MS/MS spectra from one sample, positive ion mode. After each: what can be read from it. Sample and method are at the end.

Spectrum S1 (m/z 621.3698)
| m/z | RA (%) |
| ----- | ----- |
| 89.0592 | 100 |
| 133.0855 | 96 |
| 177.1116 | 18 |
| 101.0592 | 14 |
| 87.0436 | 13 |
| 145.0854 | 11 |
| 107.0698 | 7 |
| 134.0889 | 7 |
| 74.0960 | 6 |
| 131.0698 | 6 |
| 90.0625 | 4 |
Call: Tentative composition C27H57O15+. (p = 0.89). It comes off at 239 s.
Fragment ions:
- 177.1116 = C8H17O4+
- 145.0854 = C7H13O3+
- 133.0855 = C6H13O3+
- 131.0698 = C6H11O3+
- 107.0698 = C4H11O3+
- 101.0592 = C5H9O2+
- 89.0592 = C4H9O2+
- 87.0436 = C4H7O2+

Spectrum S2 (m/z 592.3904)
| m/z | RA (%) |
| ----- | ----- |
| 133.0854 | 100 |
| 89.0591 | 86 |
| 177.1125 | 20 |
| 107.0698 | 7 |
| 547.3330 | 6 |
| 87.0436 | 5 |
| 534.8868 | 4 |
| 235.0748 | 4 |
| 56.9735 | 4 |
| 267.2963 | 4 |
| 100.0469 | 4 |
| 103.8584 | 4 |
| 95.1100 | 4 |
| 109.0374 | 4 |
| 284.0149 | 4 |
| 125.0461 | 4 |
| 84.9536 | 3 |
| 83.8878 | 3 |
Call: Likely formula C26H54O13 ([M+NH4]+, ion C26H58NO13+). Class: Organooxygen compounds. (p = 0.75). It comes off at 241 s.
Ranked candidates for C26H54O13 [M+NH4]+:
- CCOCCOCCOCCOCCOCCOCCOCCOCCOCCOCCOCCOCCO, p=0.43
- OCCOCCOCCOCCOCCOCCCCOCCOCCOCCOCCOCCOCCO, p=0.05
- not listed, p=0.52
Fragment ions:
- 235.0748 = C16H11O2+
- 133.0854 = C6H13O3+
- 107.0698 = C4H11O3+
- 89.0591 = C4H9O2+
- 87.0436 = C4H7O2+

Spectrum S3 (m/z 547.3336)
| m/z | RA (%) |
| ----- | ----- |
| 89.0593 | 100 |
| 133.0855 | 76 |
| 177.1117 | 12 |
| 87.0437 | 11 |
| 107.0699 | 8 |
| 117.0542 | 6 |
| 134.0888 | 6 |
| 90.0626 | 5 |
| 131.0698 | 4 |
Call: [M+H]+ of C24H50O13, probably dodecaethylene glycol, OCCOCCOCCOCCOCCOCCOCCOCCOCCOCCOCCOCCO. (p = 0.83). It comes off at 241 s.
Ranked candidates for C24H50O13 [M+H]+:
- dodecaethylene glycol, OCCOCCOCCOCCOCCOCCOCCOCCOCCOCCOCCOCCO, p=0.83
- not listed, p=0.17
Fragment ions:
- 177.1117 = C8H17O4+ (piece *CCOCCOCCOCCO)
- 133.0855 = C6H13O3+ (piece *CCOCCOCCO)
- 131.0698 = C6H11O3+
- 117.0542 = C5H9O3+
- 107.0699 = C4H11O3+ (piece *OCCOCCO)
- 89.0593 = C4H9O2+ (piece *CCOCCO)
- 87.0437 = C4H7O2+

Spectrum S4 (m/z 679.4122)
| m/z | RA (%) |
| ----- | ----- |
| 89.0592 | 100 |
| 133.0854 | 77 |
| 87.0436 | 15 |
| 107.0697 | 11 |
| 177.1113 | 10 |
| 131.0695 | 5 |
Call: [M+H]+ of C30H62O16, probably HO-PEG15-OH, OCCOCCOCCOCCOCCOCCOCCOCCOCCOCCOCCOCCOCCOCCOCCO. (p = 0.85). It comes off at 243 s.
Ranked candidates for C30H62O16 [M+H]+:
- HO-PEG15-OH, OCCOCCOCCOCCOCCOCCOCCOCCOCCOCCOCCOCCOCCOCCOCCO, p=0.85
- not listed, p=0.15
Fragment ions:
- 177.1113 = C8H17O4+ (piece *CCOCCOCCOCCO)
- 133.0854 = C6H13O3+ (piece *CCOCCOCCO)
- 131.0695 = C6H11O3+
- 107.0697 = C4H11O3+ (piece *OCCOCCO)
- 89.0592 = C4H9O2+ (piece *CCOCCO)
- 87.0436 = C4H7O2+

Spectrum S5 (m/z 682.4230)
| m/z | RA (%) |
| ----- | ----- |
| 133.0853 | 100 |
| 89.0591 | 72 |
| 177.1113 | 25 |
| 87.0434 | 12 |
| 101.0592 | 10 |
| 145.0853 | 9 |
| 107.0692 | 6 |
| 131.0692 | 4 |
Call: Likely formula C29H60O16 ([M+NH4]+, ion C29H64NO16+). (p = 0.79). It comes off at 244 s.
Ranked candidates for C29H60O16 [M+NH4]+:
- OCCOCCOCCOCCOCCOCCOCCOCC(O)COCCOCCOCCOCCOCCOCCO (in silico), p=0.09
- COC(O)COCCOCCOCCOCCOCCOCCOCCOCCOCCOCCOCCOCCOCCO, p=0.05
- OCCOCCOCCOCCOCCOCCOCC(O)CC(O)COCCOCCOCCOCCOCCOCCO (in silico), p=0.03
- not listed, p=0.83
Fragment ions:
- 177.1113 = C8H17O4+
- 145.0853 = C7H13O3+
- 133.0853 = C6H13O3+
- 107.0692 = C4H11O3+
- 101.0592 = C5H9O2+
- 89.0591 = C4H9O2+
- 87.0434 = C4H7O2+

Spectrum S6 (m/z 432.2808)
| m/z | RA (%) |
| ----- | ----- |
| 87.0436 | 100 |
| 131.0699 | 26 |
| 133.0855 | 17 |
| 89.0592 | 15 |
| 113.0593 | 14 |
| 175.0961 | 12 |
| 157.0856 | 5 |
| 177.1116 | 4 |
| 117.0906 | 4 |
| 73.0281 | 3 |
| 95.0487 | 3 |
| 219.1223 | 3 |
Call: [M+NH4]+ of C18H38O10; best candidate, uncertain: Nonaethylene glycol, OCCOCCOCCOCCOCCOCCOCCOCCOCCO. (p = 0.63). It comes off at 246 s.
Ranked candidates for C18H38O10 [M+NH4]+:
- Nonaethylene glycol, OCCOCCOCCOCCOCCOCCOCCOCCOCCO, p=0.63
- not listed, p=0.37
Fragment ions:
- 175.0961 = C8H15O4+
- 157.0856 = C8H13O3+
- 133.0855 = C6H13O3+
- 131.0699 = C6H11O3+
- 113.0593 = C6H9O2+
- 89.0592 = C4H9O2+
- 87.0436 = C4H7O2+

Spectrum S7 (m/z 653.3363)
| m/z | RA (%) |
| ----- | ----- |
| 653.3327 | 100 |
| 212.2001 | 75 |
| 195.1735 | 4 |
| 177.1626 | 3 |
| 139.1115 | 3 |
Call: Ion formula C28H54NaO15+; adduct and structure open. Another ion of the same compound would help confirm this. It comes off at 246 s.

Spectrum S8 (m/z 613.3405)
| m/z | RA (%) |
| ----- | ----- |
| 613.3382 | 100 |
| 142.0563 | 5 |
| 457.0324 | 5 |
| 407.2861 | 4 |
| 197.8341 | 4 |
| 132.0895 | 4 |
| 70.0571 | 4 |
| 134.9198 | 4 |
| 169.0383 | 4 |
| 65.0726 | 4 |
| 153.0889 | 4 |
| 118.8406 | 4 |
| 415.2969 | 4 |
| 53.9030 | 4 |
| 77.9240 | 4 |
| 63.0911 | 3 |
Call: Ion formula C26H54NaO14+; adduct and structure open. Another ion of the same compound would help confirm this. It comes off at 248 s.

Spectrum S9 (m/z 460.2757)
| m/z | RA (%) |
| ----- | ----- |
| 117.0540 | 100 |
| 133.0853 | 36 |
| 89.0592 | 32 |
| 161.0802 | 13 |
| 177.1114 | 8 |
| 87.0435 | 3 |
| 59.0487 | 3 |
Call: [M+NH4]+ of C19H38O11, probably COC(=O)COCCOCCOCCOCCOCCOCCOCCOCCO. (p = 0.74). It comes off at 248 s.
Ranked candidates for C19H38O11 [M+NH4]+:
- COC(=O)COCCOCCOCCOCCOCCOCCOCCOCCO, p=0.74
- O=C(O)CCOCCOCCOCCOCCOCCOCCOCCOCCO, p=0.05
- not listed, p=0.21
Fragment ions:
- 177.1114 = C8H17O4+ (piece *CCOCCOCCOCCO)
- 161.0802 = C7H13O4+
- 133.0853 = C6H13O3+ (piece *CCOCCOCCO)
- 117.0540 = C5H9O3+
- 89.0592 = C4H9O2+ (piece *CCOCCO)

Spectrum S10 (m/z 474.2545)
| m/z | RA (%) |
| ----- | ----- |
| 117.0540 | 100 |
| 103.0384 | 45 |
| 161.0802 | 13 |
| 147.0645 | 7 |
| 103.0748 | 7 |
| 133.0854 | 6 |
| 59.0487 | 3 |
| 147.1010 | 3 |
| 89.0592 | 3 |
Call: [M+NH4]+ of C19H36O12, probably COC(=O)COCCOCCOCCOCCOCCOCCOCCOCC(=O)O. Class: Carboxylic acids and derivatives. (p = 0.72). It comes off at 251 s.
Ranked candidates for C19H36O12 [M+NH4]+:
- COC(=O)COCCOCCOCCOCCOCCOCCOCCOCC(=O)O, p=0.72
- not listed, p=0.28
Fragment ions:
- 161.0802 = C7H13O4+ (piece *CCOCCOCC(=O)OC)
- 147.0645 = C6H11O4+
- 133.0854 = C6H13O3+
- 117.0540 = C5H9O3+ (piece *CCOCC(=O)OC)
- 103.0748 = C5H11O2+
- 103.0384 = C4H7O3+

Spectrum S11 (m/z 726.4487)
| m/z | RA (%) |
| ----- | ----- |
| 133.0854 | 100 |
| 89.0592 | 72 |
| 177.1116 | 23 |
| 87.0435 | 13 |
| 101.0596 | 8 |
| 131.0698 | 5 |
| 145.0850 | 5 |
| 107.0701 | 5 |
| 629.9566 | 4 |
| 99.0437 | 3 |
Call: Likely formula C31H64O17 ([M+NH4]+, ion C31H68NO17+). (p = 0.80). It comes off at 252 s.
Ranked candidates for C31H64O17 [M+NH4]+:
- OCCOCCOCCOCCOCCOCCOCCOCC(O)COCCOCCOCCOCCOCCOCCOCCO (in silico), p=0.07
- OCCOCCOCCOCCOCCOCCOCCOCCOCC(O)COCCOCCOCCOCCOCCOCCO (in silico), p=0.03
- not listed, p=0.90
Fragment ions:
- 177.1116 = C8H17O4+
- 145.0850 = C7H13O3+
- 133.0854 = C6H13O3+
- 131.0698 = C6H11O3+
- 107.0701 = C4H11O3+
- 101.0596 = C5H9O2+
- 89.0592 = C4H9O2+
- 87.0435 = C4H7O2+

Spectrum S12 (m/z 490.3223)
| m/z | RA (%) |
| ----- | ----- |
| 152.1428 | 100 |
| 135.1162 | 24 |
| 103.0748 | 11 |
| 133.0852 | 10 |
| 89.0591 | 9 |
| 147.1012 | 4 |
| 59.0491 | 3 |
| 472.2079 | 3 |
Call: Tentative composition C21H48NO11+. (p = 0.89). It comes off at 255 s.
Fragment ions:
- 152.1428 = C10H18N+
- 147.1012 = C7H15O3+
- 135.1162 = C10H15+
- 133.0852 = C6H13O3+
- 103.0748 = C5H11O2+
- 89.0591 = C4H9O2+

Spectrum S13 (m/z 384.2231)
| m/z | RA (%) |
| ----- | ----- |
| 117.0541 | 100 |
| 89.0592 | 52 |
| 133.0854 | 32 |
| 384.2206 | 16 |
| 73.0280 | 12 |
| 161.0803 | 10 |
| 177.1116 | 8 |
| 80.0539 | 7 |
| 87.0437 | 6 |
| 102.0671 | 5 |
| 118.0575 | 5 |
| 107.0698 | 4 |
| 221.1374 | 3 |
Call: Tentative composition C16H34NO9+. (p = 0.54). It comes off at 256 s.
Ranked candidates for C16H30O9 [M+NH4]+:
- CCOC(=O)CCOCCOCCOCCOCCOCC(=O)OC, p=0.30
- not listed, p=0.70
Fragment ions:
- 384.2206 = C16H34NO9+ (precursor)
- 177.1116 = C8H17O4+
- 161.0803 = C7H13O4+
- 133.0854 = C6H13O3+
- 117.0541 = C5H9O3+
- 107.0698 = C4H11O3+
- 89.0592 = C4H9O2+
- 87.0437 = C4H7O2+
- 73.0280 = C3H5O2+

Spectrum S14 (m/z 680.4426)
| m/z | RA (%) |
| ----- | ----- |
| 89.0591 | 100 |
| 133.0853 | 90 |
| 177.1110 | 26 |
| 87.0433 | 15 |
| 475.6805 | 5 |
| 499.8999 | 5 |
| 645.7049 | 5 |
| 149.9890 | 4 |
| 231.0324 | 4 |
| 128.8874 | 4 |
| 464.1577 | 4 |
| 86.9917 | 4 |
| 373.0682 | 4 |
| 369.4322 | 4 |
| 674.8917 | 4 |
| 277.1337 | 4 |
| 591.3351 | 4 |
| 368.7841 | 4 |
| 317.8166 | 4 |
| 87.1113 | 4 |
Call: Fragments with one fitting formula: 133.0853 C6H13O3+, 89.0591 C4H9O2+, 87.0433 C4H7O2+. Possible markers: 133.0853 (polyethylene glycol unit), 89.0591 (polyethylene glycol unit). Formula: undetermined. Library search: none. It comes off at 257 s.

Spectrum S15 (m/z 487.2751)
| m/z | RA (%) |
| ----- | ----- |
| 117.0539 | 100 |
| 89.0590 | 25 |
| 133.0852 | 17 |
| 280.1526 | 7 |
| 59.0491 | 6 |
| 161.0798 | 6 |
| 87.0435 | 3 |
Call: [M+H]+ of C21H42O12; best candidate, uncertain: COC(=O)COCCOCCOCCOCCOCCOCCOCCOCCOCCO. (p = 0.62). It comes off at 258 s.
Ranked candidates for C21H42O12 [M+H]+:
- COC(=O)COCCOCCOCCOCCOCCOCCOCCOCCOCCO, p=0.62
- O=C(O)CCOCCOCCOCCOCCOCCOCCOCCOCCOCCO, p=0.07
- not listed, p=0.31
Fragment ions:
- 161.0798 = C7H13O4+
- 133.0852 = C6H13O3+
- 117.0539 = C5H9O3+
- 89.0590 = C4H9O2+
- 59.0491 = C3H7O+

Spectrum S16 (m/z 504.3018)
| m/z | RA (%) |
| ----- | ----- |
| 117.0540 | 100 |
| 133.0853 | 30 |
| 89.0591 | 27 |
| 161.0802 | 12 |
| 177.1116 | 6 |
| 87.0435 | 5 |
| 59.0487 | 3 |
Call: [M+NH4]+ of C21H42O12, probably COC(=O)COCCOCCOCCOCCOCCOCCOCCOCCOCCO. (p = 0.79). It comes off at 259 s.
Ranked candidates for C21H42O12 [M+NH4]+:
- COC(=O)COCCOCCOCCOCCOCCOCCOCCOCCOCCO, p=0.79
- not listed, p=0.21
Fragment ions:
- 177.1116 = C8H17O4+ (piece *CCOCCOCCOCCO)
- 161.0802 = C7H13O4+
- 133.0853 = C6H13O3+ (piece *CCOCCOCCO)
- 117.0540 = C5H9O3+
- 89.0591 = C4H9O2+ (piece *CCOCCO)
- 87.0435 = C4H7O2+

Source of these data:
Source given for the study: environmental samples
Acquired on: LTQ Orbitrap Elite
Preparation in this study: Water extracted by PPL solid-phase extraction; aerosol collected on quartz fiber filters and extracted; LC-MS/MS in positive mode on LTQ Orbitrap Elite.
Run details: method: LC-MS/MS positive mode, LTQ Orbitrap Elite; latitude and longitude as deposited: 32.55 N, 117.08 W; extract: PPL solid-phase extraction; site: Tijuana River; material: seawater or river water; setting: river water (Tijuana River)
Data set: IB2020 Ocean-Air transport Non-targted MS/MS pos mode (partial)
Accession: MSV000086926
